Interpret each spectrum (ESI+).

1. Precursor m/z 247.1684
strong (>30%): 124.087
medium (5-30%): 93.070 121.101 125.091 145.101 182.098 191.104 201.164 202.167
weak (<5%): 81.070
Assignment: Best ion formula, uncertain: C16H23O2+. Retention 4.7 min.

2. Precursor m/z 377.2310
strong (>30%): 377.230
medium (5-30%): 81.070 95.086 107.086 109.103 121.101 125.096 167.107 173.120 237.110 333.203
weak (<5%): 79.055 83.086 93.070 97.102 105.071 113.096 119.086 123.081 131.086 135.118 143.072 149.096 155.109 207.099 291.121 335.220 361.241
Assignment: Best ion formula, uncertain: C20H34NaO5+. A better scan would help confirm this. Retention 4.8 min.
Peaks: m/z 79.055 C6H7+ | m/z 81.070 C6H9+ | m/z 83.086 C6H11+ | m/z 93.070 C7H9+ | m/z 95.086 C7H11+ | m/z 97.102 C7H13+ | m/z 107.086 C8H11+ | m/z 113.096 C7H13O+ | m/z 119.086 C9H11+ | m/z 123.081 C8H11O+ | m/z 125.096 C8H13O+ | m/z 131.086 C10H11+ | m/z 149.096 C10H13O+ | m/z 167.107 C10H15O2+ | m/z 207.099 C10H16NaO3+ (C10H18O2 lost) | m/z 237.110 C11H18NaO4+ (C9H16O lost) | m/z 291.121 C14H20NaO5+ (C6H14 lost) | m/z 333.203 C18H30NaO4+ (C2H4O lost) | m/z 335.220 C18H32NaO4+ (C2H2O lost) | m/z 377.230 precursor

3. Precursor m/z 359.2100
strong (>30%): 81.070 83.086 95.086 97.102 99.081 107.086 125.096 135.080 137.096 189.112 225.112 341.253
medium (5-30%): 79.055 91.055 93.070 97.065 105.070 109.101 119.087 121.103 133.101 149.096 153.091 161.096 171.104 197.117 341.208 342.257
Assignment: Low-mass fragments fit 149.096 C10H13O+, 137.096 C9H13O+, 135.080 C9H11O+, 125.096 C8H13O+, 109.101 C8H13+, 107.086 C8H11+, 105.070 C8H9+, 99.081 C6H11O+, 97.102 C7H13+, 97.065 C6H9O+, 95.086 C7H11+, 93.070 C7H9+, 91.055 C7H7+, 83.086 C6H11+, 81.070 C6H9+, 79.055 C6H7+. No confident formula. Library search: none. Retention 4.7 min.

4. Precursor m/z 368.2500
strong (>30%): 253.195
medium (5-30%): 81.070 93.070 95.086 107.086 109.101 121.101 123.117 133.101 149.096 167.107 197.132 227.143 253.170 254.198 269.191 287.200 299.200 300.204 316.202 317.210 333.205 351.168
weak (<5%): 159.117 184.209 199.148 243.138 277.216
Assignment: Low-mass fragments fit 149.096 C10H13O+, 123.117 C9H15+, 109.101 C8H13+, 107.086 C8H11+, 95.086 C7H11+, 93.070 C7H9+, 81.070 C6H9+. No confident formula. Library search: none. Retention 4.5 min.

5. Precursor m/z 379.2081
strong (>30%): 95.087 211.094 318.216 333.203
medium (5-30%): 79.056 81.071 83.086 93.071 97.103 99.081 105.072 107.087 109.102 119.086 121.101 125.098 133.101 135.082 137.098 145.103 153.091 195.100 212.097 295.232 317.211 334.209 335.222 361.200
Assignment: Neutral losses: CH2O2 to 333.203. Low-mass fragments fit 119.086 C9H11+, 109.102 C8H13+, 99.081 C6H11O+, 83.086 C6H11+. No confident formula. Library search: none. Retention 4.5 min.

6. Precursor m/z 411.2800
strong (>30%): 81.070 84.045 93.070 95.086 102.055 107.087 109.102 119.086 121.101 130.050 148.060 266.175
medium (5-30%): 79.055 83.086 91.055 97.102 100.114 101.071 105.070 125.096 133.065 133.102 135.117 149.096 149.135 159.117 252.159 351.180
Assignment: Low-mass fragments fit 159.117 C12H15+, 149.096 C10H13O+, 130.050 C5H8NO3+, 125.096 C8H13O+, 119.086 C9H11+, 109.102 C8H13+, 105.070 C8H9+, 102.055 C4H8NO2+, 101.071 C4H9N2O+, 97.102 C7H13+, 95.086 C7H11+, 93.070 C7H9+, 91.055 C7H7+, 84.045 C4H6NO+, 83.086 C6H11+, 81.070 C6H9+, 79.055 C6H7+. No confident formula. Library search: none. Retention 4.8 min.

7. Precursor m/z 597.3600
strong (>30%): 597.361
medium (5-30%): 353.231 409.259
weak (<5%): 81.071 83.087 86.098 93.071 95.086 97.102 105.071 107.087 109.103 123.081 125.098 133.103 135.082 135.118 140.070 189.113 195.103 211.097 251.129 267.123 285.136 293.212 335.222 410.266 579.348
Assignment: Low-mass fragments fit 95.086 C7H11+, 81.071 C6H9+. No confident formula. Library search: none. Retention 4.5 min.

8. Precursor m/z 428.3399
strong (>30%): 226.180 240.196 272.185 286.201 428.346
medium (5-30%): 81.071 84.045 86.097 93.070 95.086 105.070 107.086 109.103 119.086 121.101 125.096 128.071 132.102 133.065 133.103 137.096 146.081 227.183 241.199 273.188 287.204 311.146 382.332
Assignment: Low-mass fragments fit 146.081 C6H12NO3+, 137.096 C9H13O+, 132.102 C6H14NO2+, 128.071 C6H10NO2+, 125.096 C8H13O+, 119.086 C9H11+, 107.086 C8H11+, 105.070 C8H9+, 95.086 C7H11+, 93.070 C7H9+, 86.097 C5H12N+, 84.045 C4H6NO+, 81.071 C6H9+. No confident formula. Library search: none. Retention 4.5 min.

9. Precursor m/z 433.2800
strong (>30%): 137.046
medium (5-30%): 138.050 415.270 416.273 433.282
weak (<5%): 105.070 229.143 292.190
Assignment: Best ion formula, uncertain: C23H37N4O4+. Retention 4.6 min.
Peaks: m/z 105.070 C8H9+ | m/z 137.046 C5H5N4O+ | m/z 229.143 C12H21O4+ | m/z 292.190 C17H26NO3+ (C6H11N3O lost) | m/z 415.270 C23H35N4O3+ (H2O lost) | m/z 433.282 precursor

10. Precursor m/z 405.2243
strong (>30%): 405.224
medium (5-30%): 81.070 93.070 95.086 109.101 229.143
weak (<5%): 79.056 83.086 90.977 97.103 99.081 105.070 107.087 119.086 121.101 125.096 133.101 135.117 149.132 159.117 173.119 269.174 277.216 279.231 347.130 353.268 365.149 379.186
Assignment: Best ion formula, uncertain: C21H34NaO6+. This ion alone may not settle the call. Retention 4.6 min.
Peaks: m/z 81.070 C6H9+ | m/z 83.086 C6H11+ | m/z 93.070 C7H9+ | m/z 95.086 C7H11+ | m/z 99.081 C6H11O+ | m/z 105.070 C8H9+ | m/z 109.101 C8H13+ | m/z 119.086 C9H11+ | m/z 125.096 C8H13O+ | m/z 149.132 C11H17+ | m/z 159.117 C12H15+ | m/z 229.143 C12H21O4+ (C9H13NaO2 lost) | m/z 269.174 C15H25O4+ (C6H9NaO2 lost) | m/z 277.216 C18H29O2+ (C3H5NaO4 lost) | m/z 405.224 precursor

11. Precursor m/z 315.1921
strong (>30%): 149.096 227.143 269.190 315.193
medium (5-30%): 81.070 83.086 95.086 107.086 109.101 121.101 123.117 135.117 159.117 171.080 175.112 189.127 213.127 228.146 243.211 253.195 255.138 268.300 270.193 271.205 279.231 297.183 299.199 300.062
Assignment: Neutral losses: H2O to 297.183. Low-mass fragments fit 159.117 C12H15+, 149.096 C10H13O+, 123.117 C9H15+, 109.101 C8H13+, 107.086 C8H11+, 95.086 C7H11+, 83.086 C6H11+, 81.070 C6H9+. No confident formula. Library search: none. Retention 4.6 min.

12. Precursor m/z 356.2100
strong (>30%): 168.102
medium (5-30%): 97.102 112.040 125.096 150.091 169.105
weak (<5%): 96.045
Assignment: Low-mass fragments fit 150.091 C9H12NO+, 125.096 C8H13O+, 112.040 C5H6NO2+, 97.102 C7H13+. Tentative formulas, best first: C15H34NO6S+ 0.18. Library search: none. Retention 4.5 min.

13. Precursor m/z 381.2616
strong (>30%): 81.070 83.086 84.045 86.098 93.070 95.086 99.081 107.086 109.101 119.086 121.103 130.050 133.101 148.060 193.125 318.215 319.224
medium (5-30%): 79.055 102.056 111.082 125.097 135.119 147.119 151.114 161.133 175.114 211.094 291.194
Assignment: Low-mass fragments fit 161.133 C12H17+, 130.050 C5H8NO3+, 125.097 C8H13O+, 119.086 C9H11+, 109.101 C8H13+, 107.086 C8H11+, 102.056 C4H8NO2+, 99.081 C6H11O+, 95.086 C7H11+, 93.070 C7H9+, 84.045 C4H6NO+, 83.086 C6H11+, 81.070 C6H9+, 79.055 C6H7+. No confident formula. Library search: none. Retention 4.7 min.

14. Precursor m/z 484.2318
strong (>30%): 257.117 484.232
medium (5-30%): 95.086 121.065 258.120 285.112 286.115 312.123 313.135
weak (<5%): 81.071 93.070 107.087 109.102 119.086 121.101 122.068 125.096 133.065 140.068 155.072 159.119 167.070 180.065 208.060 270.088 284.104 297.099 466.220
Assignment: Best ion formula, uncertain: C27H34NO7+. Retention 4.6 min.
Peaks: m/z 93.070 C7H9+ | m/z 95.086 C7H11+ | m/z 109.102 C8H13+ | m/z 119.086 C9H11+ | m/z 121.065 C8H9O+ | m/z 125.096 C8H13O+ | m/z 133.065 C9H9O+ | m/z 167.070 C9H11O3+ | m/z 180.065 C9H10NO3+ | m/z 208.060 C10H10NO4+ | m/z 257.117 C16H17O3+ | m/z 284.104 C17H16O4+• | m/z 285.112 C17H17O4+ (C10H17NO3 lost) | m/z 297.099 C17H15NO4+• | m/z 312.123 C18H18NO4+ (C9H16O3 lost) | m/z 484.232 precursor

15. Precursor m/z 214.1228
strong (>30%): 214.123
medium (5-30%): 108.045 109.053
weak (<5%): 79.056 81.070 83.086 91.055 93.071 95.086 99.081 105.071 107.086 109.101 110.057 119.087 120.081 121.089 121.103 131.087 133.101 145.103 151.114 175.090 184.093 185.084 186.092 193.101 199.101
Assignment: Ion C14H16NO+, likely [M+H]+ of C14H15NO; structure open. Retention 4.7 min.
Peaks: m/z 81.070 C6H9+ (C8H7NO lost) | m/z 83.086 C6H11+ (C8H5NO lost) | m/z 91.055 C7H7+ (C7H9NO lost) | m/z 95.086 C7H11+ (C7H5NO lost) | m/z 99.081 C6H11O+ (C8H5N lost) | m/z 107.086 C8H11+ (C6H5NO lost) | m/z 108.045 C6H6NO+ (C8H10 lost) | m/z 109.053 C6H7NO+• | m/z 109.101 C8H13+ (C6H3NO lost) | m/z 120.081 C8H10N+ (C6H6O lost) | m/z 185.084 C12H11NO+• | m/z 186.092 C12H12NO+ (C2H4 lost) | m/z 214.123 precursor

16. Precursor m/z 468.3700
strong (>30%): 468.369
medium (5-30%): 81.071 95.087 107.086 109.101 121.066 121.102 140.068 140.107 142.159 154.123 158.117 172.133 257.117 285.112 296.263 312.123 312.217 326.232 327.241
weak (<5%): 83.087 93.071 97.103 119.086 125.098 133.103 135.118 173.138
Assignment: Low-mass fragments fit 172.133 C9H18NO2+, 158.117 C8H16NO2+, 154.123 C9H16NO+, 142.159 C9H20N+, 140.107 C8H14NO+, 119.086 C9H11+, 109.101 C8H13+, 107.086 C8H11+, 93.071 C7H9+. No confident formula. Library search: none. Retention 4.4 min.

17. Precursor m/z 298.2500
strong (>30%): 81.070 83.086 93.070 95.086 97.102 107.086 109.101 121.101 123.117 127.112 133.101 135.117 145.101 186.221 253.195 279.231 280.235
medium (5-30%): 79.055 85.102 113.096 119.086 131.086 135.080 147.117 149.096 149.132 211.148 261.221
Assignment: Low-mass fragments fit 149.132 C11H17+, 147.117 C11H15+, 127.112 C8H15O+, 123.117 C9H15+, 119.086 C9H11+, 113.096 C7H13O+, 109.101 C8H13+, 107.086 C8H11+, 97.102 C7H13+, 95.086 C7H11+, 93.070 C7H9+, 85.102 C6H13+, 83.086 C6H11+, 81.070 C6H9+, 79.055 C6H7+. No confident formula. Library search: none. Retention 4.9 min.

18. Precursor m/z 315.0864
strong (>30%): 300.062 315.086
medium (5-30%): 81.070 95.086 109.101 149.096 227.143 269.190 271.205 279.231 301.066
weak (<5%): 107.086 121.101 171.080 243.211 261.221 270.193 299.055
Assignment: [M+H]+ of C17H14O6; a weak lead is Ermanin, COc1ccc(-c2oc3cc(O)cc(O)c3c(=O)c2OC)cc1 or something close to it. Retention 4.6 min.
Candidates for C17H14O6 [M+H]+, with the chance of each: Ermanin, COc1ccc(-c2oc3cc(O)cc(O)c3c(=O)c2OC)cc1: 5% | Jaranol, COc1cc(O)c2c(=O)c(OC)c(-c3ccc(O)cc3)oc2c1: 5% | Flavone + 2O + 2MeO, COc1c(-c2ccccc2)oc2c(OC)c(O)cc(O)c2c1=O: 5% | not listed: 85%
Peaks: m/z 81.070 C6H9+ | m/z 171.080 C12H11O+ (C5H4O5 lost) | m/z 299.055 C16H11O6+ (CH4 lost) | m/z 300.062 C16H12O6+• | m/z 315.086 precursor

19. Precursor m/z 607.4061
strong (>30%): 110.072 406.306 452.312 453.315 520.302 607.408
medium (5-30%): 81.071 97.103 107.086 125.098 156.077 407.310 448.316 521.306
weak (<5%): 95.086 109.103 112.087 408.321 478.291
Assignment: Low-mass fragments fit 156.077 C6H10N3O2+, 110.072 C5H8N3+, 107.086 C8H11+. No confident formula. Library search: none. Retention 4.5 min.

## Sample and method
Organism listed for the study: Homo sapiens
Instrument: Q Exactive
Preparation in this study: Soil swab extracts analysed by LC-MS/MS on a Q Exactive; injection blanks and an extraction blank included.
Health: post rupture
Material: soil beneath corpse left hip
Time: 16 days since placement
Setting: pine forest
Treatment: corpse decomposition
Title: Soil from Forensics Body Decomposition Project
